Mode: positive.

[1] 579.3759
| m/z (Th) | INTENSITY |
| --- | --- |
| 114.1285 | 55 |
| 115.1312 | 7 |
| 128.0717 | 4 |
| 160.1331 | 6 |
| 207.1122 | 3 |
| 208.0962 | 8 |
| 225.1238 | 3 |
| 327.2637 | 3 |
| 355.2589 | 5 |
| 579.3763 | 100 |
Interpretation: Ion C30H51N4O7+, likely [M+H]+ of C30H50N4O7; structure open. Estimated probability 0.73. Retention time: 175 s.
Annotated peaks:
- m/z 114.1285 C7H16N+
- m/z 160.1331 C8H18NO2+
- m/z 207.1122 C11H15N2O2+
- m/z 208.0962 C11H14NO3+
- m/z 225.1238 C11H17N2O3+
- m/z 327.2637 C18H35N2O3+
- m/z 355.2589 C19H35N2O4+
- m/z 579.3763 C30H51N4O7+ precursor

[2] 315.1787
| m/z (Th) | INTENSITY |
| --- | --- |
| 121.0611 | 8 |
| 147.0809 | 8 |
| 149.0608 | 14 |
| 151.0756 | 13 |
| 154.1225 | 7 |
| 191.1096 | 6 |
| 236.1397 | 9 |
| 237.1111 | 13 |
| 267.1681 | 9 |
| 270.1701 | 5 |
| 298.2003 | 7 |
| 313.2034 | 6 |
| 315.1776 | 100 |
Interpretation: Best ion formula, uncertain: C14H28NaO6+. A better scan would help confirm this. Retention time: 175 s.

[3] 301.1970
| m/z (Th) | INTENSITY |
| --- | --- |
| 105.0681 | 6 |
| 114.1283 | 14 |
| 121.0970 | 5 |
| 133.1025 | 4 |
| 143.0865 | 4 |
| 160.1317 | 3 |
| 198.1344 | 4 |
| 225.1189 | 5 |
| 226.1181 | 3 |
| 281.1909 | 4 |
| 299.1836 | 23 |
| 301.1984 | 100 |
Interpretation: Neutral losses: HF to 281.1909. Small ions: 143.0865 C11H11+, 121.0970 C4H13N2O2+, 114.1283 C7H16N+. Retention time: 178 s.

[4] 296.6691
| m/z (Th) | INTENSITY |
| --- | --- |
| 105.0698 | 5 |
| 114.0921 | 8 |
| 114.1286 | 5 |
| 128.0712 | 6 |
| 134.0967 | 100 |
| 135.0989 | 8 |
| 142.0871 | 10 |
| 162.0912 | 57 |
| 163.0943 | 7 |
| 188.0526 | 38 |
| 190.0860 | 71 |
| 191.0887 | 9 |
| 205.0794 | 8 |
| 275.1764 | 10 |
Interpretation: No annotation. Retention time: 182 s.

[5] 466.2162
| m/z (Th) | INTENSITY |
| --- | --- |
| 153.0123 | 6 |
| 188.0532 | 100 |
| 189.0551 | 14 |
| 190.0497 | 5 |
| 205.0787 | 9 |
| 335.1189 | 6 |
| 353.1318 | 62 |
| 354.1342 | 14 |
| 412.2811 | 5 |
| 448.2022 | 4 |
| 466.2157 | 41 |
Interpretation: Best ion formula, uncertain: C26H32N3O3S+. Estimated probability 0.62. Retention time: 185 s.
Candidates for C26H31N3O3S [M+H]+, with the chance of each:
- Cc1ncsc1-c1ccc(CNC(C)(O)C2CC(O)CN2C(=O)C(C)c2ccccc2)cc1 0.13
- something else 0.87
Annotated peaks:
- m/z 153.0123 C6H5N2OS+
- m/z 188.0532 C11H10NS+
- m/z 190.0497 C10H8NO3+
- m/z 205.0787 C11H13N2S+
- m/z 335.1189 C20H19N2OS+
- m/z 353.1318 C20H21N2O2S+
- m/z 448.2022 C26H30N3O2S+
- m/z 466.2157 C26H32N3O3S+ precursor

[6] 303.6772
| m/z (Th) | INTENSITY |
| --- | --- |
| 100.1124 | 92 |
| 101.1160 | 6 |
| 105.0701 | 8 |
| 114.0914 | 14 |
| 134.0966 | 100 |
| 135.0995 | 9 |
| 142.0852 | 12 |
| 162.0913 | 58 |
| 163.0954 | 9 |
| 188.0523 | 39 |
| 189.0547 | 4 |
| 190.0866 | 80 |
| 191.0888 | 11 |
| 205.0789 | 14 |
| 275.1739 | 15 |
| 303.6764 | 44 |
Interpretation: Small ions: 100.1124 C6H14N+. Retention time: 185 s.

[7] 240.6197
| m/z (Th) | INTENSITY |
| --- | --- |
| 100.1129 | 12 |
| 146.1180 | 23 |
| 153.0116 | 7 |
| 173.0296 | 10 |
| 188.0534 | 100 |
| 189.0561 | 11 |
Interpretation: No annotation. Retention time: 186 s.

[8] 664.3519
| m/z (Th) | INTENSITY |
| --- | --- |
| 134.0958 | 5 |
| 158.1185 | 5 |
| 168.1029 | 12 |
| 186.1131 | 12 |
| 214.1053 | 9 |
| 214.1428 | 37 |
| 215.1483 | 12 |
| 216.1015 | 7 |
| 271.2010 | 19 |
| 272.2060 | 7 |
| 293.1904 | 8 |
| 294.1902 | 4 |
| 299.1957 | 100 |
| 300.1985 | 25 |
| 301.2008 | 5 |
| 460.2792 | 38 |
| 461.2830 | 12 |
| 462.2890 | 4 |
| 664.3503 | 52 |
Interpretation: Small ions: 168.1029 C9H14NO2+, 158.1185 C8H16NO2+, 134.0958 C9H12N+. Retention time: 189 s.

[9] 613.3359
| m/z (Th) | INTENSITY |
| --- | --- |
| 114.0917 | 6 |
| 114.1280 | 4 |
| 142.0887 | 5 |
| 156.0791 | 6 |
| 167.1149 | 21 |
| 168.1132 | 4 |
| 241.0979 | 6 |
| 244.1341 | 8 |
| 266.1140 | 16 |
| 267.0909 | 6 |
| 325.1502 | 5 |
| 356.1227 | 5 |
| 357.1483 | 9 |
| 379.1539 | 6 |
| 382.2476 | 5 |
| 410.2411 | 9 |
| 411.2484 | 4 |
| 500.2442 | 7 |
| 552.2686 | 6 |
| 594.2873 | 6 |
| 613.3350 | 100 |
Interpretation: Small ions: 114.1280 C7H16N+, 114.0917 C6H12NO+. Retention time: 192 s.

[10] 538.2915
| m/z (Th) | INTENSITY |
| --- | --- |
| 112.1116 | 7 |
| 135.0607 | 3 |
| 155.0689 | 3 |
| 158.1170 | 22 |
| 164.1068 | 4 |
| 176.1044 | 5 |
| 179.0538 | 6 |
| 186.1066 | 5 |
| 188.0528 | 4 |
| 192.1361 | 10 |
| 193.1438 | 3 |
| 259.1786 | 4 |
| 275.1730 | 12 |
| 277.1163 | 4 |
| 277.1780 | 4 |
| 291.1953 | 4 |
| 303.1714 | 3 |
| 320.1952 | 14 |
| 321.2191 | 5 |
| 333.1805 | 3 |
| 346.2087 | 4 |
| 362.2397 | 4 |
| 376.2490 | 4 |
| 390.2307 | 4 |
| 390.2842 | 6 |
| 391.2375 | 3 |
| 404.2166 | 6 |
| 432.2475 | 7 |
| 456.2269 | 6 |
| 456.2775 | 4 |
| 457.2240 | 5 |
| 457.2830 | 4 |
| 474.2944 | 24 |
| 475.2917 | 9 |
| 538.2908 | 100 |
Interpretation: Likely Carmaphycin A, CCCCCC(=O)NC(C(=O)NC(CC[S+](C)[O-])C(=O)NC(CC(C)C)C(=O)C1(C)CO1)C(C)C or a close isomer (C25H45N3O6S, [M+Na]+). Likely class: Carboxylic acids and derivatives. Estimated probability 0.85. Retention time: 194 s.
Candidates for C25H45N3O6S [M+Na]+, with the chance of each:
- Carmaphycin A, CCCCCC(=O)NC(C(=O)NC(CC[S+](C)[O-])C(=O)NC(CC(C)C)C(=O)C1(C)CO1)C(C)C 0.85
- something else 0.15
Annotated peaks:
- m/z 112.1116 C7H14N+
- m/z 158.1170 C8H16NO2+
- m/z 164.1068 C10H14NO+
- m/z 176.1044 C9H15NNaO+
- m/z 186.1066 C8H16N3S+
- m/z 192.1361 C10H19NNaO+
- m/z 193.1438 C9H21O4+
- m/z 275.1730 C14H24N2NaO2+
- m/z 291.1953 C18H27O3+
- m/z 303.1714 C12H28N2NaO3S+
- m/z 346.2087 C17H29N3NaO3+
- m/z 362.2397 C18H33N3NaO3+
- m/z 475.2917 C25H42NNaO6+•
- m/z 538.2908 C25H45N3NaO6S+ precursor

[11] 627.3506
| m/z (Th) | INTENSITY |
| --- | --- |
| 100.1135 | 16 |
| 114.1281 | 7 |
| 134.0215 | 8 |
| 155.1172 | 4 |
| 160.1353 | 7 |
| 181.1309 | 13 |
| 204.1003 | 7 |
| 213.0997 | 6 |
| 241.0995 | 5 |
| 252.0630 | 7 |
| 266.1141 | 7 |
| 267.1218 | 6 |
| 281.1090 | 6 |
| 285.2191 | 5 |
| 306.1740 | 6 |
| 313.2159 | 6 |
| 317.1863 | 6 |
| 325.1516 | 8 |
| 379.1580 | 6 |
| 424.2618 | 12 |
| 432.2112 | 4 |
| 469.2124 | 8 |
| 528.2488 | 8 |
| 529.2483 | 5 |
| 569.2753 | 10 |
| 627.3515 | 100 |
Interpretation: Best ion formula, uncertain: C35H48N4NaO5+. This ion alone may not settle the call. Estimated probability 0.68. Retention time: 195 s.
Annotated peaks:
- m/z 114.1281 C7H16N+
- m/z 134.0215 C5H5NNaO2+
- m/z 155.1172 C8H15N2O+
- m/z 181.1309 C8H18N2NaO+
- m/z 213.0997 C11H14N2NaO+
- m/z 306.1740 C20H22N2O+•
- m/z 313.2159 C21H29O2+
- m/z 432.2112 C23H29N4NaO3+•
- m/z 528.2488 C29H35N3NaO5+
- m/z 569.2753 C31H38N4NaO5+
- m/z 627.3515 C35H48N4NaO5+ precursor

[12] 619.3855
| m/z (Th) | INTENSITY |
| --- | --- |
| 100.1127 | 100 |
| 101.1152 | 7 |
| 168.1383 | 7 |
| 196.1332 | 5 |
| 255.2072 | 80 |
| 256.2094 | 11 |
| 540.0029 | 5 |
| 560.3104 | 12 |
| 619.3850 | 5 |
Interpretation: Neutral losses: C3H9N to 560.3104. Small ions: 100.1127 C6H14N+. Retention time: 207 s.

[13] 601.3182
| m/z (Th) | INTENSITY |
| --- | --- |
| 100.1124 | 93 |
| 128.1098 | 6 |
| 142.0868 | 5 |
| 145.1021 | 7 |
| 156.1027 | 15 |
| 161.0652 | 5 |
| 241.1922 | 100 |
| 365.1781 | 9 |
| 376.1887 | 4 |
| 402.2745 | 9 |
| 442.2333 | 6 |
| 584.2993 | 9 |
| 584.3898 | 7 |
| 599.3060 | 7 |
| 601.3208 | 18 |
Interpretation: Small ions: 156.1027 C8H14NO2+, 145.1021 C11H13+, 100.1124 C6H14N+. Retention time: 213 s.

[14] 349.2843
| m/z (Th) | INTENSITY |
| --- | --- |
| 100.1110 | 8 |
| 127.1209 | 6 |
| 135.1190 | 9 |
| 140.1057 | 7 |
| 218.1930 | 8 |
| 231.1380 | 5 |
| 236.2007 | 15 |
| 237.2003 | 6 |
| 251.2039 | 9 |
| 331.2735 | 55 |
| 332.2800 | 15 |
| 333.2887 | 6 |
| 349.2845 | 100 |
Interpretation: Best ion formula, uncertain: C21H37N2O2+. Estimated probability 0.74. Retention time: 224 s.
Annotated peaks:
- m/z 100.1110 C6H14N+
- m/z 236.2007 C15H26NO+
- m/z 331.2735 C21H35N2O+
- m/z 332.2800 C21H36N2O+•
- m/z 349.2845 C21H37N2O2+ precursor

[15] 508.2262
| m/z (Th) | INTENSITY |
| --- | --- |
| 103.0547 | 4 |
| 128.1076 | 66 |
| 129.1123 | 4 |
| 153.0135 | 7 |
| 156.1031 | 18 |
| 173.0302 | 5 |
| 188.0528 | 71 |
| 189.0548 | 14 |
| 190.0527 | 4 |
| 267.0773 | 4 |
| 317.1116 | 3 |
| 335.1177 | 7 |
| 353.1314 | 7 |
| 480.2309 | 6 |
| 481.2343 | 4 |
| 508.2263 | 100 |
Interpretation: Small ions: 128.1076 C7H14NO+, 103.0547 C8H7+. Retention time: 258 s.

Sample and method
Source: Cyanobacteria
Acquired on: maXis
Study: Cyanobacteria Plate 32 33 34
Keywords: cyanobacterial extracts
